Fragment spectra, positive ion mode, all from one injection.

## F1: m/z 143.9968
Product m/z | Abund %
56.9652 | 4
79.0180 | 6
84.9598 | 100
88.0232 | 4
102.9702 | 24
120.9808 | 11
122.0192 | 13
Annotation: Likely inorganic or metal-containing ion. Estimated probability 0.80. Eluted at 0.9 min.

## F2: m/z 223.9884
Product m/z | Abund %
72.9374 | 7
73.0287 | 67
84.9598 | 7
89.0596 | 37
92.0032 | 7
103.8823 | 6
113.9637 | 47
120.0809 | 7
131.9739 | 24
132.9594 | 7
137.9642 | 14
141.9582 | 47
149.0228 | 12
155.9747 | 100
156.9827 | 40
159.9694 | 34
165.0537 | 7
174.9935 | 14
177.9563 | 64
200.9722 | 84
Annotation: Likely inorganic or metal-containing ion. Estimated probability 0.80. Eluted at 0.9 min.

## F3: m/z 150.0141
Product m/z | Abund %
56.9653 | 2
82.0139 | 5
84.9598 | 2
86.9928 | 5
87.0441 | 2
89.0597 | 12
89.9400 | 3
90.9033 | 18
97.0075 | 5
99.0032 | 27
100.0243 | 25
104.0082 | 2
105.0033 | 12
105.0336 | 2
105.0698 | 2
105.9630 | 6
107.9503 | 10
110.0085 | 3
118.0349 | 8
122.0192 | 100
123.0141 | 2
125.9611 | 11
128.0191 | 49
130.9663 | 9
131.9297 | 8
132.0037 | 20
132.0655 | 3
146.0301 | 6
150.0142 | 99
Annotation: Likely inorganic or metal-containing ion. A better scan would help confirm this. Estimated probability 0.78. Eluted at 0.9 min.

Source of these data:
Source given for the study: environmental samples
Instrument: Q Exactive
Preparation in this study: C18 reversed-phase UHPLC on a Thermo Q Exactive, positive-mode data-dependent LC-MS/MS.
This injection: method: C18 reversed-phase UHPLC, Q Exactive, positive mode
Study: EMP 500 Metabolomics
Keywords: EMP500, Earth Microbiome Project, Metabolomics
